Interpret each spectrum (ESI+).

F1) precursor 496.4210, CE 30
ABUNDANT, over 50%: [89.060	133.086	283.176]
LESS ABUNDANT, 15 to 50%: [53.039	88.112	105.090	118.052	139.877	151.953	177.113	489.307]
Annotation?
Best ion formula, uncertain: C26H58NO7+. Estimated probability 0.68. Elutes at 20.8 min.

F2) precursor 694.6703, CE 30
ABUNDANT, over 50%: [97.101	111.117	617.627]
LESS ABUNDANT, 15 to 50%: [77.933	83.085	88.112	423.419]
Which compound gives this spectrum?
Peaks explained: 423.419 C28H55O2+, 111.117 C8H15+, 97.101 C7H13+, 83.085 C6H11+. Best ion formula, uncertain: C44H88NO4+. Estimated probability 0.82. Elutes at 20.8 min.

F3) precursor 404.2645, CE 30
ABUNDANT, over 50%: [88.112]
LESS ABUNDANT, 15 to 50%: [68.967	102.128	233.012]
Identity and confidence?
Best ion formula, uncertain: C20H38NO7+. This scan alone may not settle the call. Estimated probability 0.77. Elutes at 20.8 min.

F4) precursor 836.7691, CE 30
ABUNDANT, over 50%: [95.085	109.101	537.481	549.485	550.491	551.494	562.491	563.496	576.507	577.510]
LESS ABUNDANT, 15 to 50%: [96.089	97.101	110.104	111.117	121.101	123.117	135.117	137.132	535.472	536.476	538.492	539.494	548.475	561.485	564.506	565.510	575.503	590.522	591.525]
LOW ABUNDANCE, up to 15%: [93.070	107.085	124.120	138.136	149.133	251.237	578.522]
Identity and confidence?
Fragments: 135.117 C10H15+, 123.117 C9H15+, 111.117 C8H15+, 109.101 C8H13+, 97.101 C7H13+, 95.085 C7H11+. Ion formula C52H102NO6+; adduct and structure open. Elutes at 20.8 min.

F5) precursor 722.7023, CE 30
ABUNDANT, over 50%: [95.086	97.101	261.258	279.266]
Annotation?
Best ion formula, uncertain: C46H92NO4+. This scan alone may not settle the call. Estimated probability 0.75. Elutes at 20.8 min.

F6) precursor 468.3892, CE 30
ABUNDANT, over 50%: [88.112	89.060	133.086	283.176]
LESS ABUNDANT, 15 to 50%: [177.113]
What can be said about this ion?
Best ion formula, uncertain: C24H54NO7+. Estimated probability 0.72. Elutes at 20.8 min.

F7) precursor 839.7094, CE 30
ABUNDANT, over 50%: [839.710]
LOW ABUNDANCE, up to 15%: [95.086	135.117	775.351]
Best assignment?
Ion formula C52H96NaO6+; adduct and structure open. Class: Glycerolipids. This scan alone may not settle the call. Estimated probability 0.97. Elutes at 20.8 min.

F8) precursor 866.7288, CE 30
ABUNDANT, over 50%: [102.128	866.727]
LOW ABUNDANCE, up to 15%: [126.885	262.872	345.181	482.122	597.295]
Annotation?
Best ion formula, uncertain: C54H98NaO6+. The selected precursor is its M+1 isotope peak. Elutes at 20.8 min.

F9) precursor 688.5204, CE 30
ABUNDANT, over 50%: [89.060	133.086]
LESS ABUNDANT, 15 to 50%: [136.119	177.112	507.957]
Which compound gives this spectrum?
Peaks explained: 177.112 C8H17O4+, 133.086 C6H13O3+, 89.060 C4H9O2+. Tentatively CCCCCCCOCCOCCOCCOCCOCCOCCOCCOCCOCCOCCOCCOCCCCC or a related isomer (C34H70O12, [M+NH4]+). Class: Organooxygen compounds. Estimated probability 0.51. Elutes at 20.8 min.
Ranked candidates for C34H70O12 [M+NH4]+: 0.30 CCCCCCCCCCCCOCCOCCOCCOCCOCCOCCOCCOCCOCCOCCOCCO; 0.09 CCCCCCCCCOCCOCCOCCOCCOCCOCCOCCOCCOCCOCCOCCOCCC; 0.03 CCCCCCCOCCOCCOCCOCCOCCOCCOCCOCCOCCOCCOCCOCCCCC; 0.58 something else

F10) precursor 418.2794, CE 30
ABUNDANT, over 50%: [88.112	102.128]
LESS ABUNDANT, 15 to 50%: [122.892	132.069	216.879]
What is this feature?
Best ion formula, uncertain: C21H40NO7+. This scan alone may not settle the call. Estimated probability 0.81. Elutes at 20.8 min.

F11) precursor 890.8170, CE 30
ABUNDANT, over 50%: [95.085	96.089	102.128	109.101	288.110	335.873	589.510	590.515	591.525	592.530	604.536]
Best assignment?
Fragments: 592.530 C37H70NO4+, 590.515 C37H68NO4+, 109.101 C8H13+, 95.085 C7H11+. Ion formula C56H108NO6+; adduct and structure open. Elutes at 20.8 min.

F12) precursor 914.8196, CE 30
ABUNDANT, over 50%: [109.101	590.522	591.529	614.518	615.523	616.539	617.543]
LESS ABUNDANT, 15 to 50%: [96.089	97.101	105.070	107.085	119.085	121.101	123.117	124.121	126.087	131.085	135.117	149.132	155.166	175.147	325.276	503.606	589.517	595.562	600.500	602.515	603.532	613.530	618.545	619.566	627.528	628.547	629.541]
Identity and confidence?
Main product ions: 135.117 C10H15+, 109.101 C8H13+. Best ion formula, uncertain: C58H108NO6+. Elutes at 20.9 min.

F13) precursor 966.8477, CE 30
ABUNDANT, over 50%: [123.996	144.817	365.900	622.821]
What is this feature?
Best ion formula, uncertain: C62H112NO6+. This scan alone may not settle the call. Some main peaks are unassigned, so the spectrum may be mixed. Elutes at 20.9 min.

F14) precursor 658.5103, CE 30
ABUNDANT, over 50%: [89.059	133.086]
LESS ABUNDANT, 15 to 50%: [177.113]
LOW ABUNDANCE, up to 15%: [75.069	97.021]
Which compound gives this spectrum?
Assigned ions: 177.113 C8H17O4+, 133.086 C6H13O3+, 89.059 C4H9O2+. Likely formula C33H68O11 ([M+NH4]+, ion C33H72NO11+). Class: Organooxygen compounds. Estimated probability 0.72. Elutes at 20.9 min.
Ranked candidates for C33H68O11 [M+NH4]+: 0.18 C13-Alcohol-10-ethoxylate, CCCCCCCCCCCCCOCCOCCOCCOCCOCCOCCOCCOCCOCCOCCO; 0.82 something else

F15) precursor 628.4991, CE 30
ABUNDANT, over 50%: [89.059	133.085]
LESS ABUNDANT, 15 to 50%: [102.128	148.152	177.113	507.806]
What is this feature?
Fragments with one fitting formula: 133.085 C6H13O3+, 102.128 C6H16N+, 89.059 C4H9O2+. Commonly read as 133.085 (polyethylene glycol unit), 89.059 (polyethylene glycol unit), though other structures fit. Elutes at 20.9 min.

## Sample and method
Mass spectrometer: Thermo Orbitrap ID-X Tribrid
Study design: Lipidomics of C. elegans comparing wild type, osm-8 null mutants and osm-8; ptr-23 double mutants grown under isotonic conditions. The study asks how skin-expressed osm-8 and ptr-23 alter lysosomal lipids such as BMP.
Method: positive mode lipidomics, C18
Run type: pooled QC
Sample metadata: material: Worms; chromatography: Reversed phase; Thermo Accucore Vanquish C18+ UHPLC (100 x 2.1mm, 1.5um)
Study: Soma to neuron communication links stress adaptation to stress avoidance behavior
